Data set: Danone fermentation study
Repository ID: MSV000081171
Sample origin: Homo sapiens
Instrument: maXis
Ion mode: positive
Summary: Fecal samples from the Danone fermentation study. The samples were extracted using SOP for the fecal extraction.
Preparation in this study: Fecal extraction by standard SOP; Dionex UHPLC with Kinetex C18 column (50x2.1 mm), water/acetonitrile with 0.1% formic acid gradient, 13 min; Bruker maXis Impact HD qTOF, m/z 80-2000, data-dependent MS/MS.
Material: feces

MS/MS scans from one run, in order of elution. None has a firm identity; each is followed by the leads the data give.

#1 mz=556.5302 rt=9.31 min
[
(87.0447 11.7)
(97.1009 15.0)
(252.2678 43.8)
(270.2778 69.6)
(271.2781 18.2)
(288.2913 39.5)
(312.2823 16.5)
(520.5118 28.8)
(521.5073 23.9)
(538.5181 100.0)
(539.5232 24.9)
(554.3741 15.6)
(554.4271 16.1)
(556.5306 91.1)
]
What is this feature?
Likely formula C34H69NO4 ([M+H]+, ion C34H70NO4+). A better scan would help confirm this. Estimated probability 0.90.
Peak assignments: m/z 556.5306 C34H70NO4+ precursor | m/z 538.5181 C34H68NO3+ (loss of H2O) | m/z 270.2778 C17H36NO+ | m/z 252.2678 C17H34N+ | m/z 97.1009 C7H13+ | m/z 87.0447 C4H7O2+

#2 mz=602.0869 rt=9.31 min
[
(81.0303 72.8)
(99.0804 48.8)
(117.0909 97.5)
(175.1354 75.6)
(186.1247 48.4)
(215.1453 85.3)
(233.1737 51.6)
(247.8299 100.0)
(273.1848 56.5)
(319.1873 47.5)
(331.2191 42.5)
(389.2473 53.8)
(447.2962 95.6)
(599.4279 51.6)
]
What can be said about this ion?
Fragments with one fitting formula: 117.0909 C6H13O2+, 99.0804 C6H11O+. No formula scored well. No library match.

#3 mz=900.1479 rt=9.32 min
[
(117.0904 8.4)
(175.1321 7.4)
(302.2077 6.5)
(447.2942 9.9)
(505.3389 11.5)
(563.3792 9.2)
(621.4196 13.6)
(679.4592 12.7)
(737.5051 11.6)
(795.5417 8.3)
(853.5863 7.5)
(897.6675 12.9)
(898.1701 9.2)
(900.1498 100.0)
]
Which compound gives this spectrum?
No formula scored well. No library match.

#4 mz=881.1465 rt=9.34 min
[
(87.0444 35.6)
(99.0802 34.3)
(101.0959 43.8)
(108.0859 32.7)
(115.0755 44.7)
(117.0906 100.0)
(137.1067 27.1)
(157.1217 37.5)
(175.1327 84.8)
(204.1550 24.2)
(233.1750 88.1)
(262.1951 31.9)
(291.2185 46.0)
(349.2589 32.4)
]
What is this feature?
Fragments with one fitting formula: 137.1067 C8H13N2+, 115.0755 C6H11O2+, 101.0959 C6H13O+, 99.0802 C6H11O+, 87.0444 C4H7O2+. No formula scored well. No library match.

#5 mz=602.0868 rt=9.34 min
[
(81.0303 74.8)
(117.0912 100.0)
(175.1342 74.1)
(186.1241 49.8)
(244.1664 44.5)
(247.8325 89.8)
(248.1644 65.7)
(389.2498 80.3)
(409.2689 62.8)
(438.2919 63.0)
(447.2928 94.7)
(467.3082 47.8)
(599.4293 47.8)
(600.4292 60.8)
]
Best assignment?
Fragments with one fitting formula: 117.0912 C6H13O2+. No formula scored well. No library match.

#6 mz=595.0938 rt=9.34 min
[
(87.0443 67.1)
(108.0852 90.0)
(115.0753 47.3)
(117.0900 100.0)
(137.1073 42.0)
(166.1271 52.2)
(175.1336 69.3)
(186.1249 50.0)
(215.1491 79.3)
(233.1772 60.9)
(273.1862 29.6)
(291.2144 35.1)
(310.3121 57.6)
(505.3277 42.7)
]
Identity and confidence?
Fragments with one fitting formula: 137.1073 C8H13N2+, 115.0753 C6H11O2+, 87.0443 C4H7O2+. No formula scored well. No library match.

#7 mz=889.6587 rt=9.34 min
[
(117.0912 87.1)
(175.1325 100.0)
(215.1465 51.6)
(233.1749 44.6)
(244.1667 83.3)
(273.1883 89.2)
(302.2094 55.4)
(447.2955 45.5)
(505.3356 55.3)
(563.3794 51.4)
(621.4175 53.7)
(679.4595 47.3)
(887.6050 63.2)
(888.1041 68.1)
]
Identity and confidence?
Fragments with one fitting formula: 117.0912 C6H13O2+. No formula scored well. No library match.

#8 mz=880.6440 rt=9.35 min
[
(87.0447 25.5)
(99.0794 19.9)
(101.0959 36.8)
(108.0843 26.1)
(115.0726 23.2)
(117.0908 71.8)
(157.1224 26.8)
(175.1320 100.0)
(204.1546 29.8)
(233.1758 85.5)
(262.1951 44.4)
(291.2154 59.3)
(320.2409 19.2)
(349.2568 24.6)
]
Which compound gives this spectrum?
Fragments with one fitting formula: 157.1224 C9H17O2+, 117.0908 C6H13O2+, 101.0959 C6H13O+. No formula scored well. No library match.

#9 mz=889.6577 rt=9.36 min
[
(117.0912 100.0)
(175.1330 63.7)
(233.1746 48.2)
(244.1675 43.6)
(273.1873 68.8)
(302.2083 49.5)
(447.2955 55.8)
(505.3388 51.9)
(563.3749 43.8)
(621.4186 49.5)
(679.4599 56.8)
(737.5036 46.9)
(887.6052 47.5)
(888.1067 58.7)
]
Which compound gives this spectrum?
Fragments with one fitting formula: 117.0912 C6H13O2+. No formula scored well. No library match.

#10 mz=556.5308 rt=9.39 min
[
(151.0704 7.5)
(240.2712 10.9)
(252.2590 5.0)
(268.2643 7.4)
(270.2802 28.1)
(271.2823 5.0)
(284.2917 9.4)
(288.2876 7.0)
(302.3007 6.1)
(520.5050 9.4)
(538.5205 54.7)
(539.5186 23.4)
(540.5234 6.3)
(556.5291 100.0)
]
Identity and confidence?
Likely formula C34H69NO4 ([M+H]+, ion C34H70NO4+).

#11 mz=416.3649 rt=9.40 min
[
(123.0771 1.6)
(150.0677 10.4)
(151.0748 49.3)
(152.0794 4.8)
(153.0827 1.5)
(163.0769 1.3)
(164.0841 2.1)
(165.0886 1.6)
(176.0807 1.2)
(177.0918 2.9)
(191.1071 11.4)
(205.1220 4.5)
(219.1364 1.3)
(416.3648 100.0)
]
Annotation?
Candidate ion formulas, none certain: C24H51NO2P+ (score 0.13, explains 65%). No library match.

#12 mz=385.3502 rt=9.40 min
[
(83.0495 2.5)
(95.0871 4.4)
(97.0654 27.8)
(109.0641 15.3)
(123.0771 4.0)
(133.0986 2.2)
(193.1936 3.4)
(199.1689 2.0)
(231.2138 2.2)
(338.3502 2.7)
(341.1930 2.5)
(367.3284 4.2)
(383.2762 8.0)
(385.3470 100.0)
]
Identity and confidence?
Fragments with one fitting formula: 97.0654 C6H9O+, 83.0495 C5H7O+. No formula scored well. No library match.

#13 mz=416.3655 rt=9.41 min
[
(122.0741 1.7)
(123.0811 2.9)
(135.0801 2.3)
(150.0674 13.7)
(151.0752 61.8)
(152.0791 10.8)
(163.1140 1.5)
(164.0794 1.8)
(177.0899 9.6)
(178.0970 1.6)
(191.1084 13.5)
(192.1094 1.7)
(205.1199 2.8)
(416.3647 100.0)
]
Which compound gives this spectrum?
Candidate ion formulas, none certain: C24H51NO2P+ (score 0.09, explains 50%). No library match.

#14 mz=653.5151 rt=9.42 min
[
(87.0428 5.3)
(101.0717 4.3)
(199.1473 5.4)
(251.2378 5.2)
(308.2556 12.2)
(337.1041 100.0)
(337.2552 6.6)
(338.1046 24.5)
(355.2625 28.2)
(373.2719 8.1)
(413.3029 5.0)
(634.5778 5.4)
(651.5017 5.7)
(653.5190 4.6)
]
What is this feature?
Likely formula C42H68O5 ([M+H]+, ion C42H69O5+).

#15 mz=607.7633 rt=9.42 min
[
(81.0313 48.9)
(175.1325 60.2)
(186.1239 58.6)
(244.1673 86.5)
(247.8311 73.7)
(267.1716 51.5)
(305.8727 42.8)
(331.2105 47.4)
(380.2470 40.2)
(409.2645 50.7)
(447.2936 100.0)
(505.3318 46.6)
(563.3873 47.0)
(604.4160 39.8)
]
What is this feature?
No formula scored well. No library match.
